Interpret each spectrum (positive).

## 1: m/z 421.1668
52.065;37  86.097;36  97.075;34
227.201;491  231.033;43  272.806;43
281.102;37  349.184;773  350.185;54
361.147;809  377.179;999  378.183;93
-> Likely formula C16H30O11 ([M+Na]+, ion C16H30NaO11+). Confidence 0.77. Retention time: 1.7 min.
Ranked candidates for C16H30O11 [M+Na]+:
  O=C(O)C(=O)OCCOCCOCCOCCOCCOCCOCCO (in silico), p=20%
  none of these, p=80%
Annotated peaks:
  m/z 377.179 C15H30NaO9+
  m/z 361.147 C14H26NaO9+
  m/z 349.184 C14H30NaO8+

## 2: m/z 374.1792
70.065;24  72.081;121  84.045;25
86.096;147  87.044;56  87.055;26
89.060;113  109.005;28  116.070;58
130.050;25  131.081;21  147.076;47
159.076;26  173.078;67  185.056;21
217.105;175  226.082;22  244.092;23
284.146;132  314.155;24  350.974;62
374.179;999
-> Low-mass fragments fit 159.076 C6H11N2O3+, 147.076 C5H11N2O3+, 131.081 C5H11N2O2+, 130.050 C5H8NO3+, 116.070 C5H10NO2+, 89.060 C4H9O2+, 87.055 C3H7N2O+, 87.044 C4H7O2+, 86.096 C5H12N+, 84.045 C4H6NO+, 72.081 C4H10N+, 70.065 C4H8N+. Often a marker: 89.060 (polyethylene glycol unit), 86.096 (leucine or isoleucine immonium); isomers are possible. No formula scored well. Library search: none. Retention time: 1.0 min.

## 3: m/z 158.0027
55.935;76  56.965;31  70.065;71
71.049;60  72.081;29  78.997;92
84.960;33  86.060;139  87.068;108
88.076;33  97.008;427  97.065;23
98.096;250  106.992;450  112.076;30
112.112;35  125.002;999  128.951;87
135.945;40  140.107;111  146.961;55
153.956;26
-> No formula scored well. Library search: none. Retention time: 0.7 min.

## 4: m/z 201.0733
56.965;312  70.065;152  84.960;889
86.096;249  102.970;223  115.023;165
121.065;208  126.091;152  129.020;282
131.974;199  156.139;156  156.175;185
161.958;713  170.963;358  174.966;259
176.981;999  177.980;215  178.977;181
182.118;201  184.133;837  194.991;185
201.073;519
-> Low-mass fragments fit 70.065 C4H8N+. Often a marker: 70.065 (proline immonium); isomers are possible. No formula scored well. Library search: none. Retention time: 0.8 min.

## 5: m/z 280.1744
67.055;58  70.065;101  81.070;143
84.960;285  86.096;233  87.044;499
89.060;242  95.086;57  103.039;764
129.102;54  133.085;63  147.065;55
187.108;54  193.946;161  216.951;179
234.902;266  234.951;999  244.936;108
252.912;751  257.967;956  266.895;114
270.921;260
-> Low-mass fragments fit 129.102 C6H13N2O+, 103.039 C4H7O3+, 95.086 C7H11+, 89.060 C4H9O2+, 87.044 C4H7O2+, 86.096 C5H12N+, 81.070 C6H9+, 70.065 C4H8N+, 67.055 C5H7+. Often a marker: 89.060 (polyethylene glycol unit), 86.096 (leucine or isoleucine immonium); isomers are possible. No formula scored well. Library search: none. Retention time: 1.4 min.

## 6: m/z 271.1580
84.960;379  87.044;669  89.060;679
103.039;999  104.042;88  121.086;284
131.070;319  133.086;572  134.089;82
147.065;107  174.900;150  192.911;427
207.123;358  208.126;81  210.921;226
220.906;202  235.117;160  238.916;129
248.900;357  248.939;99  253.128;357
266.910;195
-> Low-mass fragments fit 121.086 C5H13O3+. No formula scored well. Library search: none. Retention time: 0.9 min.

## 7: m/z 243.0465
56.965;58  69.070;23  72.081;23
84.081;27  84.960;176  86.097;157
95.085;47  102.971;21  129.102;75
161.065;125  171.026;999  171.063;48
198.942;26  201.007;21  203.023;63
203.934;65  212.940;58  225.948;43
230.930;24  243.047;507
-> No formula scored well. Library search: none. Retention time: 1.3 min.

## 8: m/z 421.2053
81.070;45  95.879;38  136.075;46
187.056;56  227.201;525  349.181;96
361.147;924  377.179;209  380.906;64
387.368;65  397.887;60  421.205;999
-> Tentative composition C24H26FN4O2+. A better scan would help confirm this. Confidence 0.55. Retention time: 1.8 min.
Ranked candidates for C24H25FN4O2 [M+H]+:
  COC1CCC(C(=O)Nc2cc(-c3ccnc(Nc4ccc(F)cc4)c3)ccn2)CC1, p=21%
  none of these, p=79%
Annotated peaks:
  m/z 421.205 precursor
  m/z 361.147 C21H18FN4O+
  m/z 349.181 C21H22FN4+
  m/z 187.056 C12H8FO+
  m/z 136.075 C8H10NO+
  m/z 81.070 C6H9+

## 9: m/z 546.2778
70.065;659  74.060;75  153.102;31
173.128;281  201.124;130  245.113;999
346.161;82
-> Tentative composition C23H40N5O10+. The call may need more than this one scan. Confidence 0.55. Retention time: 1.9 min.
Annotated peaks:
  m/z 346.161 C14H24N3O7+
  m/z 245.113 C10H17N2O5+
  m/z 201.124 C9H17N2O3+
  m/z 173.128 C8H17N2O2+
  m/z 74.060 C3H8NO+
  m/z 70.065 C4H8N+

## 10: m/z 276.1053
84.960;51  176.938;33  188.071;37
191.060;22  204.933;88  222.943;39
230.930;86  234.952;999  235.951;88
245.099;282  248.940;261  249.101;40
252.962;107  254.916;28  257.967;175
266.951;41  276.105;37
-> Probably not a sample metabolite as such: calcium adduct ion, CaC9H22N3O2S+. Confidence 0.53. Retention time: 1.8 min.

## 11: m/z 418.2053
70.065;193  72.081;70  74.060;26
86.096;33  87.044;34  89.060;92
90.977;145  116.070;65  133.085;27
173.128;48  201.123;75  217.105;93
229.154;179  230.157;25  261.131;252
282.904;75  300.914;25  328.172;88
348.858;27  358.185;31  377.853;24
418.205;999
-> Mass differences fit C2H4O2 to 358.185. Low-mass fragments fit 116.070 C5H10NO2+, 89.060 C4H9O2+, 87.044 C4H7O2+, 86.096 C5H12N+, 74.060 C3H8NO+, 72.081 C4H10N+, 70.065 C4H8N+. Often a marker: 89.060 (polyethylene glycol unit), 70.065 (proline immonium); isomers are possible. No formula scored well. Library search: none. Retention time: 1.9 min.

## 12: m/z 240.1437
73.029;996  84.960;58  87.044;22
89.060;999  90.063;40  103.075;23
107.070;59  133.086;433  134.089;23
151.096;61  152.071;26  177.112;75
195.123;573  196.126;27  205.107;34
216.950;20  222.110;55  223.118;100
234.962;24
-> Likely 2-[2-[2-(2-hydroxyethoxy)ethoxy]ethoxy]ethyl formate, O=COCCOCCOCCOCCO (C9H18O6, [M+NH4]+). Confidence 0.74. Retention time: 1.0 min.
Ranked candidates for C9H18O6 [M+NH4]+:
  2-[2-[2-(2-hydroxyethoxy)ethoxy]ethoxy]ethyl formate, O=COCCOCCOCCOCCO, p=74%
  none of these, p=26%
Annotated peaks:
  m/z 223.118 C9H19O6+
  m/z 195.123 C8H19O5+
  m/z 177.112 C8H17O4+
  m/z 151.096 C6H15O4+
  m/z 107.070 C4H11O3+
  m/z 89.060 C4H9O2+
  m/z 73.029 C3H5O2+

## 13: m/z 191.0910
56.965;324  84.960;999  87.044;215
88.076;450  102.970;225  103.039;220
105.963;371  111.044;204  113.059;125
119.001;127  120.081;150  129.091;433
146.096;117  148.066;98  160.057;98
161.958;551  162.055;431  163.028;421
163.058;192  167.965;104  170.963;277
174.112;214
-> Low-mass fragments fit 129.091 C7H13O2+, 120.081 C8H10N+, 113.059 C6H9O2+, 103.039 C4H7O3+, 88.076 C4H10NO+, 87.044 C4H7O2+. Often a marker: 120.081 (phenylalanine immonium); isomers are possible. No formula scored well. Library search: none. Retention time: 1.0 min.

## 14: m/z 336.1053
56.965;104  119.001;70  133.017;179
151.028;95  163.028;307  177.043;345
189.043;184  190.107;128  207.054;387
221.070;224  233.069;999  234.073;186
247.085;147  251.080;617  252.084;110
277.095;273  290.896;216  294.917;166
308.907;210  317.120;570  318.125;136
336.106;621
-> Tentative composition C14H19NNaO7+. Another ion of the same compound would help confirm this. Retention time: 1.1 min.

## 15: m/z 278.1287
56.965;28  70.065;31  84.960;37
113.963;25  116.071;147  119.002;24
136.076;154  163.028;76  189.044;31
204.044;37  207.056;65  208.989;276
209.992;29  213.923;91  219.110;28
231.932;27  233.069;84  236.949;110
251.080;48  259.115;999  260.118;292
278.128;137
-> Low-mass fragments fit 136.076 C8H10NO+. Often a marker: 136.076 (tyrosine immonium); isomers are possible. No formula scored well. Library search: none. Retention time: 0.7 min.

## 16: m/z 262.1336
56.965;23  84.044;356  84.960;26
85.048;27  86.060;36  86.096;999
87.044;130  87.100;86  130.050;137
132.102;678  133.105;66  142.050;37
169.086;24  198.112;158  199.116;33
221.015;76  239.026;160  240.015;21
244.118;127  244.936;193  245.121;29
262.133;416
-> Low-mass fragments fit 87.044 C4H7O2+, 86.096 C5H12N+, 84.044 C4H6NO+. Often a marker: 86.096 (leucine or isoleucine immonium), 84.044 (glutamate or glutamine fragment); isomers are possible. No formula scored well. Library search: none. Retention time: 1.0 min.

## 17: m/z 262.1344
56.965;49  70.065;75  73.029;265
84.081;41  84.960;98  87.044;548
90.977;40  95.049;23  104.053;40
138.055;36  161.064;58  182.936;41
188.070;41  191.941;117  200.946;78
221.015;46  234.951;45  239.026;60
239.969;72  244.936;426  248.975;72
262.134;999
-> Low-mass fragments fit 84.081 C5H10N+, 70.065 C4H8N+. No formula scored well. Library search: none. Retention time: 1.6 min.

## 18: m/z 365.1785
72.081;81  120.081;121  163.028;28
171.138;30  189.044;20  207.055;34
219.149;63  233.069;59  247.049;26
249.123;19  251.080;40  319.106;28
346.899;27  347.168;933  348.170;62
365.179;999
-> Tentative composition C15H26N4NaO5+. Another ion of the same compound would help confirm this. Confidence 0.73. Retention time: 1.6 min.
Annotated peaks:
  m/z 365.179 precursor
  m/z 347.168 C15H24N4NaO4+
  m/z 219.149 C13H19N2O+
  m/z 120.081 C8H10N+
  m/z 72.081 C4H10N+

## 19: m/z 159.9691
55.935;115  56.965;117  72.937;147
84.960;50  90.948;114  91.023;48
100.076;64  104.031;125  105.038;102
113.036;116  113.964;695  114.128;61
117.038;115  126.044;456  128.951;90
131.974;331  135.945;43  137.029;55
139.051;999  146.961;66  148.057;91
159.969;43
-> Probably not a sample metabolite as such: iron adduct ion, FeC3H6NO3+. Confidence 0.97. Retention time: 0.6 min.

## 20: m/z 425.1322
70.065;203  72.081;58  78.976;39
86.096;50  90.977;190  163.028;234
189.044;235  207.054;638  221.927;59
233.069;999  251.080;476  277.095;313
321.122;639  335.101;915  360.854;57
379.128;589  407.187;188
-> Mass differences fit CH2O2 to 379.128. Low-mass fragments fit 86.096 C5H12N+, 72.081 C4H10N+, 70.065 C4H8N+. Often a marker: 70.065 (proline immonium); isomers are possible. Candidate ion formulas, none certain: C20H20F3N2O5+ (83% of fragment height). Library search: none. Retention time: 2.0 min.

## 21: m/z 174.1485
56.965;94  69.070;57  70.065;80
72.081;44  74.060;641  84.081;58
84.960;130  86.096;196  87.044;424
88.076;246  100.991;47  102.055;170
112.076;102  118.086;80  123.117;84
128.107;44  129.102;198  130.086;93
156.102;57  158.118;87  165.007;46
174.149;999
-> Likely formula C9H19NO2 ([M+H]+, ion C9H20NO2+). Confidence 0.85. Retention time: 0.6 min.
Annotated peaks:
  m/z 174.149 precursor
  m/z 158.118 C8H16NO2+
  m/z 130.086 C6H12NO2+
  m/z 128.107 C7H14NO+
  m/z 118.086 C5H12NO2+
  m/z 112.076 C6H10NO+
  m/z 102.055 C4H8NO2+
  m/z 88.076 C4H10NO+
  m/z 87.044 C4H7O2+
  m/z 86.096 C5H12N+
  m/z 84.081 C5H10N+
  m/z 74.060 C3H8NO+
  m/z 72.081 C4H10N+
  m/z 70.065 C4H8N+
  m/z 69.070 C5H9+

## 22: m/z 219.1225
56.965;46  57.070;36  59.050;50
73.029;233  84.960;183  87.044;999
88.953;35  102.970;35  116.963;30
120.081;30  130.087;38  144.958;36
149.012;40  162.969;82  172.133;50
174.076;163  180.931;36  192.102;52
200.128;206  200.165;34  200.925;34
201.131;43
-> Likely formula C10H18O5 ([M+H]+, ion C10H19O5+). Confidence 0.75. Retention time: 0.9 min.
Annotated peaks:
  m/z 87.044 C4H7O2+
  m/z 73.029 C3H5O2+
  m/z 59.050 C3H7O+

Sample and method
Sample origin: Homo sapiens
MS platform: Q Exactive
Study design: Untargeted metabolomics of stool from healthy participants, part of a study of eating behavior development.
This injection: material: stool; extract: ethanol-water (9:1); method: C18 RP-UHPLC, Q Exactive, positive mode; clinical group: healthy
Project: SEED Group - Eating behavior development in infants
